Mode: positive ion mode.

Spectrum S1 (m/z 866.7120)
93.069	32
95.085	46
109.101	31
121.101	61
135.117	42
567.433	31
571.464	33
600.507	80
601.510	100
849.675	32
Best ion formula, uncertain: C55H94NO6+. What was isolated is the M+2 isotope of that ion. Retention 1560 s.

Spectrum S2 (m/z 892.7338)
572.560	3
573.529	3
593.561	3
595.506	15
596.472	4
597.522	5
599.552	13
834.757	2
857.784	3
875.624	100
Ion formula C57H98NO6+; adduct and structure open. This scan alone may not settle the call. Much of the strong signal is not assigned to this ion. Retention 1562 s.

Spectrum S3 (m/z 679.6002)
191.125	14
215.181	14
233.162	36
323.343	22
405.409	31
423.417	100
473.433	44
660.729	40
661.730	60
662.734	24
Best ion formula, uncertain: C46H79O3+. This scan alone may not settle the call. Retention 1564 s.

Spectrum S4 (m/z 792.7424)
296.330	12	C20H42N+
362.378	12	C25H48N+
374.378	58	C26H48N+
375.361	9	C26H47O+
378.372	9	C25H48NO+
392.388	100	C26H50NO+
410.398	49	C26H52NO2+
738.710	9	C50H92NO2+
756.721	46	C50H94NO3+
774.730	97	C50H96NO4+
Tentatively the lipid Cer 50:2;O4 (C50H97NO5, [M+H]+). Retention 1568 s.

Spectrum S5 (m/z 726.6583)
439.400	3
467.437	68
468.076	3
495.464	100
523.469	8	C33H63O4+
593.725	2
707.743	4
708.721	14
Best ion formula, uncertain: C44H88NO6+. Retention 1570 s.

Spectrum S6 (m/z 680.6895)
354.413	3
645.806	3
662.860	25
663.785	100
Ion formula C44H90NO3+; adduct and structure open. This scan alone may not settle the call. Much of the strong signal is not assigned to this ion. Retention 1572 s.

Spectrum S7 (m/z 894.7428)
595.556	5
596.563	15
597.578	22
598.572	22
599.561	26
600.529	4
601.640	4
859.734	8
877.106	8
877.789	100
Best ion formula, uncertain: C57H98NO6+. What was isolated is the M+2 isotope of that ion. Retention 1573 s.

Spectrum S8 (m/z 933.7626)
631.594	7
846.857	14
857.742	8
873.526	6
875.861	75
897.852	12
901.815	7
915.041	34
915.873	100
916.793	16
Best ion formula, uncertain: C59H101N2O6+. This ion alone may not settle the call. Much of the strong signal is not assigned to this ion. Retention 1575 s.

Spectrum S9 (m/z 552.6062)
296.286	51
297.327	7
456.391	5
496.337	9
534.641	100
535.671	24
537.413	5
Best ion formula, uncertain: C37H78NO+. This scan alone may not settle the call. Retention 1577 s.

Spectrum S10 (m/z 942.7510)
335.275	8
337.319	4
597.594	5	C42H77O+
621.543	100	C39H73O5+
623.586	29
645.531	4
647.548	10	C40H73NO5+•
907.845	5
925.121	10
925.837	47
Best ion formula, uncertain: C61H100NO6+. Retention 1579 s.

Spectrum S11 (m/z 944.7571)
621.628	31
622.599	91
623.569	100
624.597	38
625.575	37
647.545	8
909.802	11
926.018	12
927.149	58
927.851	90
Best ion formula, uncertain: C61H100NO6+. What was isolated is the M+2 isotope of that ion. Retention 1582 s.

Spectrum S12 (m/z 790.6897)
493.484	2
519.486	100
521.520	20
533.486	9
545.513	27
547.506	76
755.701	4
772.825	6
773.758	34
Ion formula C49H92NO6+; adduct and structure open. This scan alone may not settle the call. Retention 1583 s.

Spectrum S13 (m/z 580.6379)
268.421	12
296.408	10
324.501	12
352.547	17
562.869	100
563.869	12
Reads as inorganic or metal-containing ion. This scan alone may not settle the call. Retention 1583 s.

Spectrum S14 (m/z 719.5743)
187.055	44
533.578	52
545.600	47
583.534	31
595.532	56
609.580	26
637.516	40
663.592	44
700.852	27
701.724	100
Ion formula C51H75O2+; adduct and structure open. This scan alone may not settle the call. Much of the strong signal is not assigned to this ion. Retention 1584 s.

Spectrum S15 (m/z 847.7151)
135.080	40	C9H11O+
151.075	70	C9H11O2+
167.070	21	C9H11O3+
175.111	27	C12H15O+
285.111	36	C17H17O4+
299.127	21	C18H19O4+
400.369	100	C28H48O+•
415.356	22	C28H47O2+
563.408	56	C37H55O4+
829.709	72
Likely formula C56H94O5 ([M+H]+, ion C56H95O5+). Retention 1589 s.

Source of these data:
Source given for the study: soil microbial community
MS platform: LTQ Orbitrap Velos Pro
Study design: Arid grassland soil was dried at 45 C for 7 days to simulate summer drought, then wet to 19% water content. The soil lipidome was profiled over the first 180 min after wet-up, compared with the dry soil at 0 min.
Material: arid grassland soil
Time: 0 min after wet-up
Treatment: dry soil, no rewetting
Method: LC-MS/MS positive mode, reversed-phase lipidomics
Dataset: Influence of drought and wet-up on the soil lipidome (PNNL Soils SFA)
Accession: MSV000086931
